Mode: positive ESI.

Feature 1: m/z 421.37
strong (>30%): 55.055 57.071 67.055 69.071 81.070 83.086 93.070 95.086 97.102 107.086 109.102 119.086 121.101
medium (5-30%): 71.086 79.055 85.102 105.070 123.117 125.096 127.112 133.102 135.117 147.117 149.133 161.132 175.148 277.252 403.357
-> Small ions: 149.133 C11H17+, 147.117 C11H15+, 135.117 C10H15+, 133.102 C10H13+, 127.112 C8H15O+, 125.096 C8H13O+, 123.117 C9H15+, 119.086 C9H11+, 109.102 C8H13+, 107.086 C8H11+, 105.070 C8H9+, 97.102 C7H13+, 95.086 C7H11+, 93.070 C7H9+, 85.102 C6H13+, 83.086 C6H11+, 81.070 C6H9+, 79.055 C6H7+, 71.086 C5H11+, 69.071 C5H9+, 67.055 C5H7+, 57.071 C4H9+, 55.055 C4H7+. RT 6.2 min.

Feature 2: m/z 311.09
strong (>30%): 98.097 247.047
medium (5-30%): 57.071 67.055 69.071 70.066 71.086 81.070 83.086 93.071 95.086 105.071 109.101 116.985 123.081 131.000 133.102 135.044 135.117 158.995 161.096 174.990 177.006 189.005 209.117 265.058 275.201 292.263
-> Small ions: 133.102 C10H13+, 123.081 C8H11O+, 109.101 C8H13+, 105.071 C8H9+, 98.097 C6H12N+, 95.086 C7H11+, 93.071 C7H9+, 83.086 C6H11+, 81.070 C6H9+, 71.086 C5H11+, 69.071 C5H9+, 67.055 C5H7+, 57.071 C4H9+. RT 6.2 min.

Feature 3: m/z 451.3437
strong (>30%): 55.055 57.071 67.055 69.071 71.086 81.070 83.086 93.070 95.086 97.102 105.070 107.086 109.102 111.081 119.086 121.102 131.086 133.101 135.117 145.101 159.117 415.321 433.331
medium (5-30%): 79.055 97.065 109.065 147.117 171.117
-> Small ions: 171.117 C13H15+, 159.117 C12H15+, 147.117 C11H15+, 145.101 C11H13+, 135.117 C10H15+, 133.101 C10H13+, 131.086 C10H11+, 119.086 C9H11+, 111.081 C7H11O+, 109.102 C8H13+, 109.065 C7H9O+, 107.086 C8H11+, 105.070 C8H9+, 97.102 C7H13+, 97.065 C6H9O+, 95.086 C7H11+, 93.070 C7H9+, 83.086 C6H11+, 81.070 C6H9+, 79.055 C6H7+, 71.086 C5H11+, 69.071 C5H9+, 67.055 C5H7+, 57.071 C4H9+. RT 6.3 min.

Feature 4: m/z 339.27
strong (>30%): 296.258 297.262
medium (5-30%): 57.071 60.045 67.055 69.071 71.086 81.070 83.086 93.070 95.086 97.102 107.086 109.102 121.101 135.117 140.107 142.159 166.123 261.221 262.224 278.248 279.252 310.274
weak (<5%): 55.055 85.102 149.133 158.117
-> Small ions: 135.117 C10H15+, 109.102 C8H13+, 107.086 C8H11+, 97.102 C7H13+, 95.086 C7H11+, 93.070 C7H9+, 83.086 C6H11+, 81.070 C6H9+, 71.086 C5H11+, 69.071 C5H9+, 67.055 C5H7+, 60.045 C2H6NO+, 57.071 C4H9+. RT 6.3 min.

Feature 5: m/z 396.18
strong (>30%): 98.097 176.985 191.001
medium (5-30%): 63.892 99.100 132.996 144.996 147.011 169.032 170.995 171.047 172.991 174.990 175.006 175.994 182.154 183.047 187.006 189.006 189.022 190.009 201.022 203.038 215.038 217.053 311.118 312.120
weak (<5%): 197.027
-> Small ions: 98.097 C6H12N+. RT 6.3 min.

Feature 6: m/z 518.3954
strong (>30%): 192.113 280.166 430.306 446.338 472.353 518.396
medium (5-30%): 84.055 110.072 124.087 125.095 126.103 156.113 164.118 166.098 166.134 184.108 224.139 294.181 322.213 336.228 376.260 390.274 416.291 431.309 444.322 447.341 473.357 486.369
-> Small ions: 166.134 C9H16N3+, 166.098 C8H12N3O+, 164.118 C9H14N3+, 156.113 C7H14N3O+, 126.103 C6H12N3+, 124.087 C6H10N3+, 110.072 C5H8N3+, 84.055 C3H6N3+. RT 6.3 min.

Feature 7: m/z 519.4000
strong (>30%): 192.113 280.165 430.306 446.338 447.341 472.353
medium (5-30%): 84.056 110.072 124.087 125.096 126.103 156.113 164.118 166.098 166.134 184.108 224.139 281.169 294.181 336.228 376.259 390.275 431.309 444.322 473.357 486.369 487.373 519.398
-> Small ions: 166.134 C9H16N3+, 166.098 C8H12N3O+, 164.118 C9H14N3+, 156.113 C7H14N3O+, 126.103 C6H12N3+, 124.087 C6H10N3+, 110.072 C5H8N3+. Often a marker: 110.072 (histidine immonium); isomers are possible. RT 6.3 min.

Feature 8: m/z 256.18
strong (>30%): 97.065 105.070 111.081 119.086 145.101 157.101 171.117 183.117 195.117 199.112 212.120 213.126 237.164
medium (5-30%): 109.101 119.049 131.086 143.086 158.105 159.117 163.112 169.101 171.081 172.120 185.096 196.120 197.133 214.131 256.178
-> Small ions: 171.117 C13H15+, 169.101 C13H13+, 159.117 C12H15+, 157.101 C12H13+, 145.101 C11H13+, 143.086 C11H11+, 131.086 C10H11+, 119.086 C9H11+, 109.101 C8H13+, 105.070 C8H9+. RT 6.3 min.

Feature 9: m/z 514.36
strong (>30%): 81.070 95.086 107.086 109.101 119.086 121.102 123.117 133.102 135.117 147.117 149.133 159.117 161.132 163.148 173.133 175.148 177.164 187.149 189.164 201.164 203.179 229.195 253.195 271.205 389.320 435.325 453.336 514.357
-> Small ions: 173.133 C13H17+, 163.148 C12H19+, 159.117 C12H15+, 149.133 C11H17+, 147.117 C11H15+, 135.117 C10H15+, 133.102 C10H13+, 123.117 C9H15+, 119.086 C9H11+, 109.101 C8H13+, 107.086 C8H11+, 95.086 C7H11+, 81.070 C6H9+. RT 6.3 min.

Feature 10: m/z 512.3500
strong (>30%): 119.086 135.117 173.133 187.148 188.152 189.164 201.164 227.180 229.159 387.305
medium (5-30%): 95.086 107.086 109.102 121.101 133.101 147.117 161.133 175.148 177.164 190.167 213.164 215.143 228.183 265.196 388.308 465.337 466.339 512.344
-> Small ions: 173.133 C13H17+, 161.133 C12H17+, 147.117 C11H15+, 135.117 C10H15+, 133.101 C10H13+, 119.086 C9H11+, 109.102 C8H13+, 107.086 C8H11+, 95.086 C7H11+. RT 6.5 min.

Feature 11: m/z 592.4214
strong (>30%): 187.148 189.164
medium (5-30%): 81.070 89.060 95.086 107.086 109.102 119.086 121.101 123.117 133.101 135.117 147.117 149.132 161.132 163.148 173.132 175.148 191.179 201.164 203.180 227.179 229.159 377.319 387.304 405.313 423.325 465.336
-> Small ions: 163.148 C12H19+, 161.132 C12H17+, 149.132 C11H17+, 147.117 C11H15+, 135.117 C10H15+, 133.101 C10H13+, 123.117 C9H15+, 119.086 C9H11+, 109.102 C8H13+, 107.086 C8H11+, 95.086 C7H11+, 89.060 C4H9O2+, 81.070 C6H9+. RT 6.5 min.

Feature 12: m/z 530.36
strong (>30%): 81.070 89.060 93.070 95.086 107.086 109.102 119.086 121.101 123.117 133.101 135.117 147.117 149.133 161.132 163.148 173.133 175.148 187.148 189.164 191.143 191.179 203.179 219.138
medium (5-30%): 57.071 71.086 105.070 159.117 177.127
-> Small ions: 173.133 C13H17+, 163.148 C12H19+, 161.132 C12H17+, 159.117 C12H15+, 149.133 C11H17+, 147.117 C11H15+, 135.117 C10H15+, 133.101 C10H13+, 123.117 C9H15+, 119.086 C9H11+, 109.102 C8H13+, 107.086 C8H11+, 105.070 C8H9+, 95.086 C7H11+, 93.070 C7H9+, 89.060 C4H9O2+, 81.070 C6H9+, 71.086 C5H11+, 57.071 C4H9+. Often a marker: 89.060 (polyethylene glycol unit); isomers are possible. RT 6.5 min.

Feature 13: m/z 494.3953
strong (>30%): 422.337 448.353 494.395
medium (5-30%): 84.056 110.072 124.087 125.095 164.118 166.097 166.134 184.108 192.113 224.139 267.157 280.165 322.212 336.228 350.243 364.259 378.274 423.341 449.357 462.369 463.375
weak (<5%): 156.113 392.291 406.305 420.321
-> Small ions: 166.134 C9H16N3+, 166.097 C8H12N3O+, 164.118 C9H14N3+, 124.087 C6H10N3+, 110.072 C5H8N3+, 84.056 C3H6N3+. RT 6.5 min.

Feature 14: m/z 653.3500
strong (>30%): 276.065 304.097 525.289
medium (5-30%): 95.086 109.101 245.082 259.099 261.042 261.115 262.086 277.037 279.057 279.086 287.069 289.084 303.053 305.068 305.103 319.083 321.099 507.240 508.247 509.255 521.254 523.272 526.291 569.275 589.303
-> Small ions: 109.101 C8H13+, 95.086 C7H11+. RT 6.5 min.

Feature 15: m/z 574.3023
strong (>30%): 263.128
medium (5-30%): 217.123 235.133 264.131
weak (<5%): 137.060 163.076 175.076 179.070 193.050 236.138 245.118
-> Unassigned. RT 6.6 min.

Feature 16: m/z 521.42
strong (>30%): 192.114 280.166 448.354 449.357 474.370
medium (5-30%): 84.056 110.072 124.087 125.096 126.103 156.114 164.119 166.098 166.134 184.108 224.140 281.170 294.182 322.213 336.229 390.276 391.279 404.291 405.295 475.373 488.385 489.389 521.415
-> Small ions: 166.134 C9H16N3+, 166.098 C8H12N3O+, 164.119 C9H14N3+, 156.114 C7H14N3O+, 124.087 C6H10N3+, 110.072 C5H8N3+. RT 6.6 min.

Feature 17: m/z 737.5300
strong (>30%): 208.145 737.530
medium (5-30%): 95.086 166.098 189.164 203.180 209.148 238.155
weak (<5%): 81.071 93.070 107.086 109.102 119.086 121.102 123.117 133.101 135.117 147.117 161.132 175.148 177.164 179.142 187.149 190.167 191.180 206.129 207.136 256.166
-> Small ions: 166.098 C8H12N3O+, 95.086 C7H11+. RT 6.6 min.

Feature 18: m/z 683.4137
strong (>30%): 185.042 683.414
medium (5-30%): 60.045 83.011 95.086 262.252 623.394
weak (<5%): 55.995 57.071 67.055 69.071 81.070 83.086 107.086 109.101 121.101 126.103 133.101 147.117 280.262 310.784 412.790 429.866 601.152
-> Small ions: 95.086 C7H11+, 60.045 C2H6NO+. RT 6.7 min.

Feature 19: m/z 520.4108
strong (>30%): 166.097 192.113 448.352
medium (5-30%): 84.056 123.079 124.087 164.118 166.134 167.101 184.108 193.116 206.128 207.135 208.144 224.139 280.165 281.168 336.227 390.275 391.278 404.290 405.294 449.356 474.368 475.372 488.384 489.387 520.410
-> Small ions: 166.134 C9H16N3+, 166.097 C8H12N3O+, 124.087 C6H10N3+, 84.056 C3H6N3+. RT 6.7 min.

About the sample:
Source: Euphorbiaceae
MS platform: Q-Exactive Plus
Preparation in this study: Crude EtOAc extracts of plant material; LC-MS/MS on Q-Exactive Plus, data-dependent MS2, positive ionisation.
Extract: ethyl acetate
Setting: New Caledonia
Material: plant crude extract
Method: Q-Exactive Plus, ddMS2, positive mode
Project: New Caledonian Euphorbiaceae part2
Accession: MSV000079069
